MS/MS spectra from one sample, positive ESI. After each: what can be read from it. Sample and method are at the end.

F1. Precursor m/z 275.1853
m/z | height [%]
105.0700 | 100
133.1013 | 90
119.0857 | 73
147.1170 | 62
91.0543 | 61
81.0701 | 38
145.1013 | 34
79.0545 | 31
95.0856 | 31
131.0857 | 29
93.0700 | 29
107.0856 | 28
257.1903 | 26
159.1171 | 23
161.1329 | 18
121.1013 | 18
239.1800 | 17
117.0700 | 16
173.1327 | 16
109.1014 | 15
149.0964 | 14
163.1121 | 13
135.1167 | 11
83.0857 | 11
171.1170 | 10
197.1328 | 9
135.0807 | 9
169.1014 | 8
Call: C14H27O5+; most likely C14H26O5 as [M+H]+. No structure assigned. Estimated probability 0.76. Eluted at 608 s.
Peaks:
m/z 79.0545 C6H7+
m/z 81.0701 C6H9+
m/z 83.0857 C6H11+
m/z 91.0543 C7H7+
m/z 93.0700 C7H9+
m/z 95.0856 C7H11+
m/z 105.0700 C8H9+
m/z 107.0856 C8H11+
m/z 109.1014 C8H13+
m/z 117.0700 C9H9+
m/z 119.0857 C9H11+
m/z 121.1013 C9H13+
m/z 131.0857 C10H11+
m/z 133.1013 C10H13+
m/z 135.0807 C9H11O+
m/z 135.1167 C10H15+
m/z 145.1013 C11H13+
m/z 147.1170 C11H15+
m/z 149.0964 C10H13O+
m/z 159.1171 C12H15+
m/z 161.1329 C12H17+
m/z 163.1121 C11H15O+
m/z 171.1170 C13H15+
m/z 173.1327 C13H17+

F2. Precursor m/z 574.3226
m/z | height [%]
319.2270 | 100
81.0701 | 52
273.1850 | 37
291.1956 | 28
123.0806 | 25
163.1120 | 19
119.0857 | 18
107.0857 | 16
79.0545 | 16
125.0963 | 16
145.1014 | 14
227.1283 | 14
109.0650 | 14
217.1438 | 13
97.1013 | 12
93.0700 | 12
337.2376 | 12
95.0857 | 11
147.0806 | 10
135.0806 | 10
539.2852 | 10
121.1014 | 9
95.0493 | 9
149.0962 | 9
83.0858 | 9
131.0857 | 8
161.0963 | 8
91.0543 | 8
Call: C28H48NO11+; most likely C28H44O11 as [M+NH4]+. No structure assigned. Estimated probability 0.83. Eluted at 723 s.
Peaks:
m/z 79.0545 C6H7+
m/z 81.0701 C6H9+
m/z 83.0858 C6H11+
m/z 91.0543 C7H7+
m/z 93.0700 C7H9+
m/z 95.0493 C6H7O+
m/z 95.0857 C7H11+
m/z 97.1013 C7H13+
m/z 107.0857 C8H11+
m/z 109.0650 C7H9O+
m/z 119.0857 C9H11+
m/z 121.1014 C9H13+
m/z 123.0806 C8H11O+
m/z 125.0963 C8H13O+
m/z 131.0857 C10H11+
m/z 135.0806 C9H11O+
m/z 145.1014 C11H13+
m/z 147.0806 C10H11O+
m/z 149.0962 C10H13O+
m/z 161.0963 C11H13O+
m/z 163.1120 C11H15O+
m/z 217.1438 C11H21O4+
m/z 227.1283 C12H19O4+
m/z 273.1850 C18H25O2+
m/z 291.1956 C18H27O3+
m/z 319.2270 C20H31O3+
m/z 337.2376 C20H33O4+
m/z 539.2852 C28H43O10+

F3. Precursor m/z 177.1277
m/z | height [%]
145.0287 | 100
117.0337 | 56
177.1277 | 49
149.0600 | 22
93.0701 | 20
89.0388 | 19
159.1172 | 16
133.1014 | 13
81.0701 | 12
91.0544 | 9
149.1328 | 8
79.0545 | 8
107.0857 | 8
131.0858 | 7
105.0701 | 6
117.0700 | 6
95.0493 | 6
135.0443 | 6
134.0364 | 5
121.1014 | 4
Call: Composition C12H17O+; not identified further. Much of the strong signal is not assigned to this ion. Eluted at 620 s.

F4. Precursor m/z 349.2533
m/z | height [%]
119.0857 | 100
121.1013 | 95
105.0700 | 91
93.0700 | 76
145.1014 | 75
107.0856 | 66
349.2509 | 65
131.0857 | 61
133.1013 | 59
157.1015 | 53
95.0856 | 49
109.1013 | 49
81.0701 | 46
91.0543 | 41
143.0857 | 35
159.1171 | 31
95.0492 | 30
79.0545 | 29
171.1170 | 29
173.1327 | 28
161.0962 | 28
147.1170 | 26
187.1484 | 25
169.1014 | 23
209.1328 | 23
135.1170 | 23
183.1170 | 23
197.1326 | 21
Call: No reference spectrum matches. Ranked ion formulas (unconfirmed): C25H33O+ (100% of fragment height). If C25H33O+: fragment formulas: 209.1328 C16H17+, 197.1326 C15H17+, 187.1484 C14H19+, 183.1170 C14H15+, 173.1327 C13H17+, 171.1170 C13H15+, 169.1014 C13H13+, 161.0962 C11H13O+, 159.1171 C12H15+, 157.1015 C12H13+, 147.1170 C11H15+, 145.1014 C11H13+, 143.0857 C11H11+, 135.1170 C10H15+, 133.1013 C10H13+, 131.0857 C10H11+, 121.1013 C9H13+, 119.0857 C9H11+, 109.1013 C8H13+, 107.0856 C8H11+, 105.0700 C8H9+, 95.0856 C7H11+, 95.0492 C6H7O+, 93.0700 C7H9+, 91.0543 C7H7+, 81.0701 C6H9+, 79.0545 C6H7+. Eluted at 803 s.

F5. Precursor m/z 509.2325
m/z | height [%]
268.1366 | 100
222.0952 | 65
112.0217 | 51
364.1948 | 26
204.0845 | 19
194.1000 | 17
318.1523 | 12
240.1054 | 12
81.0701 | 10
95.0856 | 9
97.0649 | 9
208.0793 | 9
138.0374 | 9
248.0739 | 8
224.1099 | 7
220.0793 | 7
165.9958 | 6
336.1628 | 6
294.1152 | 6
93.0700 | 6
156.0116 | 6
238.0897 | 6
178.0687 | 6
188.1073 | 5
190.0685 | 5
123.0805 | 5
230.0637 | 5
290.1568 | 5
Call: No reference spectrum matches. Ranked ion formulas (unconfirmed): C25H37N2O7S+ (100% of fragment height). Low-mass fragments fit 123.0805 C8H11O+, 97.0649 C6H9O+, 95.0856 C7H11+, 93.0700 C7H9+, 81.0701 C6H9+. Eluted at 779 s.

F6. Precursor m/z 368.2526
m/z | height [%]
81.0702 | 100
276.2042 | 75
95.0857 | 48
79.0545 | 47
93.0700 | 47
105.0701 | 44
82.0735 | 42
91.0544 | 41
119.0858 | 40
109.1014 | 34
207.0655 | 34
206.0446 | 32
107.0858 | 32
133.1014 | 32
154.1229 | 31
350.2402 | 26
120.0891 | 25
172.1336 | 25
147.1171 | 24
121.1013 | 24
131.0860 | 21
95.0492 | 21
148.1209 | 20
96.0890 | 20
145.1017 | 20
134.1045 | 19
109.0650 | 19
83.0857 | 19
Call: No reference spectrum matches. No confident formula. Low-mass fragments fit 172.1336 C9H18NO2+, 154.1229 C9H16NO+, 147.1171 C11H15+, 145.1017 C11H13+, 133.1014 C10H13+, 131.0860 C10H11+, 121.1013 C9H13+, 119.0858 C9H11+, 109.1014 C8H13+, 109.0650 C7H9O+, 107.0858 C8H11+, 105.0701 C8H9+, 95.0857 C7H11+, 95.0492 C6H7O+, 93.0700 C7H9+, 91.0544 C7H7+, 83.0857 C6H11+, 81.0702 C6H9+, 79.0545 C6H7+. Commonly read as 91.0544 (benzyl or tropylium), though other structures fit. Eluted at 629 s.

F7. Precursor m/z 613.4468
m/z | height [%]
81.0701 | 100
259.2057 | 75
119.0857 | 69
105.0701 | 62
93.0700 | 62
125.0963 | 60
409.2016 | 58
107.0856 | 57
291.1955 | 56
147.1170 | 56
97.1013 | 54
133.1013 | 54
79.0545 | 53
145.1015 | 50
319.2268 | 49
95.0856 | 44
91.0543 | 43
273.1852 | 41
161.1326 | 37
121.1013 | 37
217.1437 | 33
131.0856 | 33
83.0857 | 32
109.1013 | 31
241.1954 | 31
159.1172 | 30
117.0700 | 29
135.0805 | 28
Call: Tentative composition C38H61O6+. Estimated probability 0.63. Eluted at 843 s.
Peaks:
m/z 79.0545 C6H7+
m/z 81.0701 C6H9+
m/z 83.0857 C6H11+
m/z 91.0543 C7H7+
m/z 93.0700 C7H9+
m/z 95.0856 C7H11+
m/z 97.1013 C7H13+
m/z 105.0701 C8H9+
m/z 107.0856 C8H11+
m/z 109.1013 C8H13+
m/z 117.0700 C9H9+
m/z 119.0857 C9H11+
m/z 121.1013 C9H13+
m/z 125.0963 C8H13O+
m/z 131.0856 C10H11+
m/z 133.1013 C10H13+
m/z 135.0805 C9H11O+
m/z 145.1015 C11H13+
m/z 147.1170 C11H15+
m/z 159.1172 C12H15+
m/z 161.1326 C12H17+
m/z 217.1437 C11H21O4+
m/z 241.1954 C18H25+
m/z 259.2057 C18H27O+
m/z 273.1852 C18H25O2+
m/z 291.1955 C18H27O3+
m/z 319.2268 C20H31O3+

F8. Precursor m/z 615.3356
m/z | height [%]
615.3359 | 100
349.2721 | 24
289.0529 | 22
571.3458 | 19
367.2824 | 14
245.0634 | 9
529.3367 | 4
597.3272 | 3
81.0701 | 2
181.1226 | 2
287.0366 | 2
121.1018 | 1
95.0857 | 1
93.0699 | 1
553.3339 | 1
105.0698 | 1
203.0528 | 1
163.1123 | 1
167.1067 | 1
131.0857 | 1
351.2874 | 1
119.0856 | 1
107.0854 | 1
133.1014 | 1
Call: C29H52NaO12+; most likely C29H52O12 as [M+Na]+. No structure assigned. Estimated probability 0.90. Eluted at 614 s.
Peaks:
m/z 81.0701 C6H9+
m/z 93.0699 C7H9+
m/z 95.0857 C7H11+
m/z 105.0698 C8H9+
m/z 107.0854 C8H11+
m/z 119.0856 C9H11+
m/z 121.1018 C9H13+
m/z 131.0857 C10H11+
m/z 133.1014 C10H13+
m/z 163.1123 C11H15O+
m/z 167.1067 C10H15O2+
m/z 181.1226 C11H17O2+
m/z 203.0528 C6H12NaO6+
m/z 245.0634 C8H14NaO7+
m/z 287.0366 C9H12NaO9+
m/z 289.0529 C9H14NaO9+
m/z 349.2721 C20H38NaO3+
m/z 351.2874 C20H40NaO3+
m/z 367.2824 C20H40NaO4+
m/z 529.3367 C26H50NaO9+
m/z 553.3339 C28H50NaO9+
m/z 571.3458 C28H52NaO10+
m/z 597.3272 C29H50NaO11+
m/z 615.3359 C29H52NaO12+ (precursor)

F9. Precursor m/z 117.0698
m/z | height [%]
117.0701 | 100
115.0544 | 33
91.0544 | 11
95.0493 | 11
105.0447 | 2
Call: Composition C9H9+; not identified further. Eluted at 754 s.

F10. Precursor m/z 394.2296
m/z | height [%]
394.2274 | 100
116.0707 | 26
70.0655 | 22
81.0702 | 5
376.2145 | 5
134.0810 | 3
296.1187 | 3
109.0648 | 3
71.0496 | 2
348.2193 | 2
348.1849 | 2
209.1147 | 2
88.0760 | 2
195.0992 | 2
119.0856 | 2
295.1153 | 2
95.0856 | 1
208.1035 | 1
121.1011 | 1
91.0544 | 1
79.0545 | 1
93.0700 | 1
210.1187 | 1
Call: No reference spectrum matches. No confident formula. Low-mass fragments fit 134.0810 C5H12NO3+, 121.1011 C9H13+, 119.0856 C9H11+, 116.0707 C5H10NO2+, 109.0648 C7H9O+, 95.0856 C7H11+, 93.0700 C7H9+, 91.0544 C7H7+, 88.0760 C4H10NO+, 81.0702 C6H9+, 79.0545 C6H7+, 71.0496 C4H7O+, 70.0655 C4H8N+. Commonly read as 70.0655 (proline immonium), though other structures fit. Eluted at 669 s.

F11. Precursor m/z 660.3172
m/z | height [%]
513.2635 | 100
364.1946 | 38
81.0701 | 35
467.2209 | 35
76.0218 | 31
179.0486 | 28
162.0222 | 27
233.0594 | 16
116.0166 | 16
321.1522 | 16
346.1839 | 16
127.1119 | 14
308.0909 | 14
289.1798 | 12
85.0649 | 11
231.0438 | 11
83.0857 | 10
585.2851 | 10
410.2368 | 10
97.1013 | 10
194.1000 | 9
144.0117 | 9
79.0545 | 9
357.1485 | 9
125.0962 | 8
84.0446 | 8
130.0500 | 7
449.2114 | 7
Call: C30H50N3O11S+; most likely C30H49N3O11S as [M+H]+. No structure assigned. Likely class: Carboxylic acids and derivatives. Estimated probability 0.82. Eluted at 614 s.
Peaks:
m/z 76.0218 C2H6NS+
m/z 79.0545 C6H7+
m/z 81.0701 C6H9+
m/z 83.0857 C6H11+
m/z 84.0446 C4H6NO+
m/z 85.0649 C5H9O+
m/z 97.1013 C7H13+
m/z 116.0166 C4H6NOS+
m/z 125.0962 C8H13O+
m/z 127.1119 C8H15O+
m/z 130.0500 C5H8NO3+
m/z 144.0117 C5H6NO2S+
m/z 162.0222 C5H8NO3S+
m/z 194.1000 C11H16NS+
m/z 289.1798 C18H25O3+
m/z 321.1522 C18H25O3S+
m/z 364.1946 C20H30NO3S+
m/z 410.2368 C22H36NO4S+
m/z 449.2114 C23H33N2O5S+
m/z 467.2209 C23H35N2O6S+
m/z 513.2635 C25H41N2O7S+
m/z 585.2851 C28H45N2O9S+

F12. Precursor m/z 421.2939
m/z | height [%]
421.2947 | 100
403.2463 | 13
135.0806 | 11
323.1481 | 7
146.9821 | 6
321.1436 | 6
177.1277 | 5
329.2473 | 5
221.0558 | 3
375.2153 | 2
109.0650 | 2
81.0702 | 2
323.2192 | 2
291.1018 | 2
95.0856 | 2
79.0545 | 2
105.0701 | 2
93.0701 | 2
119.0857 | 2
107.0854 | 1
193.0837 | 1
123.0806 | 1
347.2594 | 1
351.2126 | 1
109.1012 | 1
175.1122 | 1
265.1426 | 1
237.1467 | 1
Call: Tentative composition C25H41O5+. This scan alone may not settle the call. Eluted at 743 s.

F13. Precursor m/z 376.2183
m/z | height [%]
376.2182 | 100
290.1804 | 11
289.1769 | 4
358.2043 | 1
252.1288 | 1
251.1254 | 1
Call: Tentative composition C20H32NaO5+. What was isolated is the M+1 isotope of that ion. Eluted at 712 s.

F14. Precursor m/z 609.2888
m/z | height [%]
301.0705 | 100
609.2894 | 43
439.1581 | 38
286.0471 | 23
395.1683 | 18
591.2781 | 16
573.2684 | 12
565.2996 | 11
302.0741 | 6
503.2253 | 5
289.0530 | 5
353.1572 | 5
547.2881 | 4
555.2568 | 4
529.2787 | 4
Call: Tentative composition C29H46NaO12+. Estimated probability 0.61. Eluted at 609 s.
Peaks:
m/z 286.0471 C15H10O6+•
m/z 289.0530 C9H14NaO9+
m/z 301.0705 C16H13O6+
m/z 353.1572 C16H26NaO7+
m/z 395.1683 C18H28NaO8+
m/z 439.1581 C19H28NaO10+
m/z 503.2253 C25H36NaO9+
m/z 529.2787 C28H42NaO8+
m/z 547.2881 C28H44NaO9+
m/z 565.2996 C28H46NaO10+
m/z 591.2781 C29H44NaO11+
m/z 609.2894 C29H46NaO12+ (precursor)

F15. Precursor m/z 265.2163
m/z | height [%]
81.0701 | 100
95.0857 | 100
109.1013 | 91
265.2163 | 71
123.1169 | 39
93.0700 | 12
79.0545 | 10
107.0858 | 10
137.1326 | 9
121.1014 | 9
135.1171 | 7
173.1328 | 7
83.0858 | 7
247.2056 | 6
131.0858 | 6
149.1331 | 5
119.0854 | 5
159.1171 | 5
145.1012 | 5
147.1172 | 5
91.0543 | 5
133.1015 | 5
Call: Tentatively the lipid FA 16:3 methyl ester (C17H28O2, [M+H]+). Estimated probability 0.57. Eluted at 665 s.
Peaks:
m/z 79.0545 C6H7+
m/z 81.0701 C6H9+
m/z 83.0858 C6H11+
m/z 91.0543 C7H7+
m/z 93.0700 C7H9+
m/z 95.0857 C7H11+
m/z 107.0858 C8H11+
m/z 109.1013 C8H13+
m/z 119.0854 C9H11+
m/z 121.1014 C9H13+
m/z 123.1169 C9H15+
m/z 131.0858 C10H11+
m/z 133.1015 C10H13+
m/z 135.1171 C10H15+
m/z 137.1326 C10H17+
m/z 145.1012 C11H13+
m/z 147.1172 C11H15+
m/z 149.1331 C11H17+
m/z 247.2056 C17H27O+
m/z 265.2163 C17H29O2+ (precursor)

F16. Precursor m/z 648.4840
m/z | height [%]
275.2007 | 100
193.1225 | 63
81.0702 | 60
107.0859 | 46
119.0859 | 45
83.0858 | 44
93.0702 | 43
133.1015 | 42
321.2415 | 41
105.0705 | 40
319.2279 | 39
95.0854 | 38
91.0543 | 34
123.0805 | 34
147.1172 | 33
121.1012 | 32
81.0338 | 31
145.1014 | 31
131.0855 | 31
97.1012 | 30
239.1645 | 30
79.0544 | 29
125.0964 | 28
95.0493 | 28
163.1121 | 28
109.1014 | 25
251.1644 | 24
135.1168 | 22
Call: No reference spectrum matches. Ranked ion formulas (unconfirmed): C38H66NO7+ (100% of fragment height). If C38H66NO7+: assigned ions: 321.2415 C20H33O3+, 319.2279 C20H31O3+, 275.2007 C18H27O2+, 251.1644 C15H23O3+, 239.1645 C14H23O3+, 193.1225 C12H17O2+, 163.1121 C11H15O+, 147.1172 C11H15+, 145.1014 C11H13+, 135.1168 C10H15+, 133.1015 C10H13+, 131.0855 C10H11+, 125.0964 C8H13O+, 123.0805 C8H11O+, 121.1012 C9H13+, 119.0859 C9H11+, 109.1014 C8H13+, 107.0859 C8H11+, 105.0705 C8H9+, 97.1012 C7H13+, 95.0854 C7H11+, 95.0493 C6H7O+, 93.0702 C7H9+, 91.0543 C7H7+, 83.0858 C6H11+, 81.0702 C6H9+, 81.0338 C5H5O+, 79.0544 C6H7+. Eluted at 852 s.

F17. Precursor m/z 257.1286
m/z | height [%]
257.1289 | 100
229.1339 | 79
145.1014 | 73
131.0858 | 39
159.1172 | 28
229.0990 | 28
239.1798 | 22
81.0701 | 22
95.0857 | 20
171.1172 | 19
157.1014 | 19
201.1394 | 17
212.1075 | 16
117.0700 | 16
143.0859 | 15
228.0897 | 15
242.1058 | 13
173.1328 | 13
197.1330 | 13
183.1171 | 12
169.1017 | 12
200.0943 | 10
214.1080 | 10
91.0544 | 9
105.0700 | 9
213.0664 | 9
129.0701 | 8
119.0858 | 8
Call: Tentative composition C15H17N2O2+. Estimated probability 0.76. Eluted at 623 s.
Peaks:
m/z 81.0701 C6H9+
m/z 91.0544 C7H7+
m/z 95.0857 C7H11+
m/z 105.0700 C8H9+
m/z 117.0700 C9H9+
m/z 119.0858 C9H11+
m/z 129.0701 C10H9+
m/z 131.0858 C10H11+
m/z 143.0859 C11H11+
m/z 145.1014 C11H13+
m/z 157.1014 C12H13+
m/z 159.1172 C12H15+
m/z 169.1017 C13H13+
m/z 171.1172 C13H15+
m/z 173.1328 C13H17+
m/z 183.1171 C14H15+
m/z 200.0943 C12H12N2O+•
m/z 201.1394 C13H17N2+
m/z 212.1075 C14H14NO+
m/z 213.0664 C12H9N2O2+
m/z 228.0897 C13H12N2O2+•
m/z 229.1339 C14H17N2O+
m/z 242.1058 C14H14N2O2+•
m/z 257.1289 C15H17N2O2+ (precursor)

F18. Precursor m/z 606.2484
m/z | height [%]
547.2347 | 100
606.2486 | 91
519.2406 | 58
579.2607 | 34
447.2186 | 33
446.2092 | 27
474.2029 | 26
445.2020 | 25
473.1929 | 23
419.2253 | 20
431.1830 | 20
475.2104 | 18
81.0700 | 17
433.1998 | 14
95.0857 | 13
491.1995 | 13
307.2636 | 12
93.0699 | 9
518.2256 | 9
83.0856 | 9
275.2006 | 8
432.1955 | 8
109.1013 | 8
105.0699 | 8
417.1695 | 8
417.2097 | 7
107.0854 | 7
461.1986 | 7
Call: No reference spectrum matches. No confident formula. Low-mass fragments fit 109.1013 C8H13+, 107.0854 C8H11+, 105.0699 C8H9+, 95.0857 C7H11+, 93.0699 C7H9+, 83.0856 C6H11+, 81.0700 C6H9+. Eluted at 846 s.

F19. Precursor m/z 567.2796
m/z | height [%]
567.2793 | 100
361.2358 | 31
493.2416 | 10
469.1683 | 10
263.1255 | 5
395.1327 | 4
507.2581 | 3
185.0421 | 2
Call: C27H44NaO11+; most likely C27H44O11 as [M+Na]+. No structure assigned. Estimated probability 0.71. Eluted at 649 s.
Peaks:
m/z 185.0421 C6H10NaO5+
m/z 263.1255 C13H20NaO4+
m/z 361.2358 C20H34NaO4+
m/z 395.1327 C17H24NaO9+
m/z 469.1683 C20H30NaO11+
m/z 493.2416 C24H38NaO9+
m/z 507.2581 C25H40NaO9+
m/z 567.2793 C27H44NaO11+ (precursor)

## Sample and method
Organism listed for the study: Solanum lycopersicum
Instrument: Q Exactive
Run details: method: Scherzo column, positive ESI, Q Exactive; extract: methanol-water (1:1)
Study: Tomato Endophyte Positive Mode
Tags: Tomato, Endophyte
